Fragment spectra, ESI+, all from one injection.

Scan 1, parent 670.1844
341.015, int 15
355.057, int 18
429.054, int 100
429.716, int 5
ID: Likely siloxane background ion. A better scan would help confirm this. Confidence 0.93. It comes off at 57.5 min.

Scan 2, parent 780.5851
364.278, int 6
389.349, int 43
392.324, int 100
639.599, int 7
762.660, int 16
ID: Ion formula probably C45H83NO7P+. It comes off at 58.2 min.

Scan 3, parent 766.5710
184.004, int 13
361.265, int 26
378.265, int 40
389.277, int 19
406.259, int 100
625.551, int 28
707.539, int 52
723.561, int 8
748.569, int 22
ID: Ion formula probably C44H81NO7P+. A better scan would help confirm this. It comes off at 57.7 min.

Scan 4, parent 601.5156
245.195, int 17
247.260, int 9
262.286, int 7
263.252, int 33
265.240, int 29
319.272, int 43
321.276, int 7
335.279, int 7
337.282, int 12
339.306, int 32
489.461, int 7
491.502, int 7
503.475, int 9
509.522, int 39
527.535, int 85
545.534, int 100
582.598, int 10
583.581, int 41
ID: Ion formula probably C39H69O4+. A better scan would help confirm this. Much of the strong signal is not assigned to this ion. It comes off at 57.0 min.

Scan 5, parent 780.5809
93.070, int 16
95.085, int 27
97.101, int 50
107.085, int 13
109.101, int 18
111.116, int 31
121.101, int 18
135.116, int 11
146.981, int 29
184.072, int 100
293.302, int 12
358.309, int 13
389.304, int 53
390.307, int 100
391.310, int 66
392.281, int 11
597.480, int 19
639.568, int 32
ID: Fragments with one fitting formula: 135.116 C10H15+, 121.101 C9H13+, 111.116 C8H15+, 109.101 C8H13+, 107.085 C8H11+, 97.101 C7H13+, 95.085 C7H11+, 93.070 C7H9+. It comes off at 55.8 min.

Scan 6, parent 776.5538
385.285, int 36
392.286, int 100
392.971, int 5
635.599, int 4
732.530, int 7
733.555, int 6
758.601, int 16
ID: Ion formula probably C45H79NO7P+. A better scan would help confirm this. It comes off at 56.0 min.

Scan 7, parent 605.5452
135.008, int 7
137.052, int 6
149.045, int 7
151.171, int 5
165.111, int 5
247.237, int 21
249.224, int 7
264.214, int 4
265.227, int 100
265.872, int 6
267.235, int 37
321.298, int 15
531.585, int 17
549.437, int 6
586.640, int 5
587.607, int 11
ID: The ion is C39H73O4+. A better scan would help confirm this. Much of the strong signal is not assigned to this ion. It comes off at 57.2 min.

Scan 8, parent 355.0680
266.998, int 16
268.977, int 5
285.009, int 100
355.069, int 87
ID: Likely siloxane background ion. Confidence 0.95. It comes off at 56.0 min.

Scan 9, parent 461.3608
149.023, int 100 (C8H5O3+)
ID: Likely formula C29H48O4 ([M+H]+, ion C29H49O4+). Likely class: Benzene and substituted derivatives. Confidence 0.92. It comes off at 55.6 min.
Possible structures for C29H48O4 [M+H]+ (probability): 1-O-decyl 2-O-undecyl benzene-1,2-dicarboxylate, CCCCCCCCCCCOC(=O)c1ccccc1C(=O)OCCCCCCCCCC: 0.16; 2-henicosoxycarbonylbenzoic acid, CCCCCCCCCCCCCCCCCCCCCOC(=O)c1ccccc1C(=O)O: 0.10; 2-O-heptan-2-yl 1-O-tetradecyl benzene-1,2-dicarboxylate, CCCCCCCCCCCCCCOC(=O)c1ccccc1C(=O)OC(C)CCCCC: 0.03; something else: 0.71

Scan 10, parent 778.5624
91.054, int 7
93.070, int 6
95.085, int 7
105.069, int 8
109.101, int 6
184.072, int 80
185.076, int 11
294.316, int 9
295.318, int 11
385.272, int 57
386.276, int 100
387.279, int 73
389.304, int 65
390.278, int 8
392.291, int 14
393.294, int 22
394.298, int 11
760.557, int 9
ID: Fragments with one fitting formula: 109.101 C8H13+, 105.069 C8H9+, 95.085 C7H11+, 93.070 C7H9+, 91.054 C7H7+. It comes off at 55.2 min.

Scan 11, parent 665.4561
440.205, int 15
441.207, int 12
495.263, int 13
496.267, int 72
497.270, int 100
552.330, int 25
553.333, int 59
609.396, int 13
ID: Ion formula probably C42H64O4P+. The selected precursor is its M+2 isotope peak. It comes off at 56.0 min.

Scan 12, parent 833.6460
146.981, int 11 (C2H5NaO4P+)
650.582, int 100
774.574, int 29 (C44H82NNaO6P+)
ID: Likely the lipid SM 42:3;O2 (C47H91N2O6P, [M+Na]+). Confidence 0.82. It comes off at 57.7 min.

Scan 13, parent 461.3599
149.023, int 100 (C8H5O3+)
167.034, int 5 (C8H7O4+)
387.173, int 5
ID: Likely formula C29H48O4 ([M+H]+, ion C29H49O4+). Likely class: Benzene and substituted derivatives. Confidence 0.90. It comes off at 57.2 min.
Possible structures for C29H48O4 [M+H]+ (probability): 1-O-decyl 2-O-undecyl benzene-1,2-dicarboxylate, CCCCCCCCCCCOC(=O)c1ccccc1C(=O)OCCCCCCCCCC: 0.16; 2-henicosoxycarbonylbenzoic acid, CCCCCCCCCCCCCCCCCCCCCOC(=O)c1ccccc1C(=O)O: 0.10; 2-O-heptan-2-yl 1-O-tetradecyl benzene-1,2-dicarboxylate, CCCCCCCCCCCCCCOC(=O)c1ccccc1C(=O)OC(C)CCCCC: 0.03; something else: 0.71

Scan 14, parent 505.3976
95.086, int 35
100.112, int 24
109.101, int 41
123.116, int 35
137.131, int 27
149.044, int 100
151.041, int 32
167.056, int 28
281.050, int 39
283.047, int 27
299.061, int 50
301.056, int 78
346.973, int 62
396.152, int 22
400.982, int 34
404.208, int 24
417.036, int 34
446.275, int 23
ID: Fragments with one fitting formula: 137.131 C10H17+, 123.116 C9H15+, 109.101 C8H13+, 100.112 C6H14N+, 95.086 C7H11+. It comes off at 57.3 min.

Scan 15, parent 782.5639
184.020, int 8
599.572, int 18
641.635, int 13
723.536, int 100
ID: The ion is C42H82NNaO8P+. A better scan would help confirm this. It comes off at 55.3 min.

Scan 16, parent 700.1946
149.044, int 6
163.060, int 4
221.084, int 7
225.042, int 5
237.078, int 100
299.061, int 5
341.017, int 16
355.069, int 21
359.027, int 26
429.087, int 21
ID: Likely siloxane background ion. Confidence 0.95. It comes off at 55.5 min.

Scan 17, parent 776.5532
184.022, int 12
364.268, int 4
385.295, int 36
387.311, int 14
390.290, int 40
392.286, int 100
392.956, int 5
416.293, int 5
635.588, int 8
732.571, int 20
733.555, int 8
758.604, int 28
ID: The ion is C45H79NO7P+. A better scan would help confirm this. It comes off at 55.0 min.

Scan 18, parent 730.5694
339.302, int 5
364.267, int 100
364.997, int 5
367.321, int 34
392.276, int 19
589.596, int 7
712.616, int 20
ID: Ion formula probably C41H81NO7P+. It comes off at 58.5 min.

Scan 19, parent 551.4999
95.085, int 81 (C7H11+)
97.101, int 24 (C7H13+)
109.101, int 57 (C8H13+)
111.116, int 9 (C8H15+)
123.116, int 32 (C9H15+)
125.132, int 4 (C9H17+)
137.132, int 15 (C10H17+)
151.148, int 6 (C11H19+)
165.163, int 4 (C12H21+)
221.225, int 6 (C16H29+)
239.236, int 32 (C16H31O+)
551.501, int 100 (C35H67O4+ precursor)
ID: The ion is C35H67O4+. Likely class: Glycerolipids. Confidence 1.00. It comes off at 58.3 min.

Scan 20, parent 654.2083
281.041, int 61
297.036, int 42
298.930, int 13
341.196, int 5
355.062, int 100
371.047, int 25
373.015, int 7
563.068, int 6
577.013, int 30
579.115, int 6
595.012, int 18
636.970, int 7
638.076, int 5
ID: Likely siloxane background ion. A better scan would help confirm this. Confidence 0.93. It comes off at 55.7 min.

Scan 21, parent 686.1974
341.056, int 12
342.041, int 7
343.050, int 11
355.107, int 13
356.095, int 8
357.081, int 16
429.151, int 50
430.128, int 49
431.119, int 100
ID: Likely siloxane background ion. A better scan would help confirm this. Confidence 0.93. It comes off at 58.4 min.

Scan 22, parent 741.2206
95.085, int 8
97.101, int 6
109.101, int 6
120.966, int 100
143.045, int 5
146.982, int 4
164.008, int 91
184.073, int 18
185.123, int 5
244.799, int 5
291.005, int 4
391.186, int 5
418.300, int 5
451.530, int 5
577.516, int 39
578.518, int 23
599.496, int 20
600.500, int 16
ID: Fragments with one fitting formula: 109.101 C8H13+, 97.101 C7H13+, 95.085 C7H11+. It comes off at 54.9 min.

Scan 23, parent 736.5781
184.072, int 100 (C5H15NO4P+)
185.076, int 26
186.077, int 11
ID: A weak lead: PC O-32:0;O, C40H82NO8P, [M+H]+. Confidence 0.83. It comes off at 56.8 min.

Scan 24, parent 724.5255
361.273, int 20 (C23H37O3+)
364.220, int 62
386.239, int 8
583.541, int 5 (C40H71O2+)
601.546, int 4
623.396, int 6
681.510, int 100 (C39H72NO6P+•)
706.542, int 12
ID: Likely formula C41H74NO7P ([M+H]+, ion C41H75NO7P+). Likely class: Glycerophospholipids. A better scan would help confirm this. Confidence 0.80. It comes off at 55.7 min.

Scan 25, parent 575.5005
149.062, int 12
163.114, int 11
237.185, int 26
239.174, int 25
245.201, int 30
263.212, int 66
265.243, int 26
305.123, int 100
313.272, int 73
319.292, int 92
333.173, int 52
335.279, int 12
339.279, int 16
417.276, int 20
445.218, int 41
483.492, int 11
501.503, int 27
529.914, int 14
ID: Ion formula probably C37H67O4+. Much of the strong signal is not assigned to this ion. It comes off at 56.6 min.

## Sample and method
Organism or sample type: Mus musculus
Mass spectrometer: LTQ Orbitrap Velos Pro
Method: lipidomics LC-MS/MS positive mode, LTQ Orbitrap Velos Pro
Material: lung
Time: 2 days
Project: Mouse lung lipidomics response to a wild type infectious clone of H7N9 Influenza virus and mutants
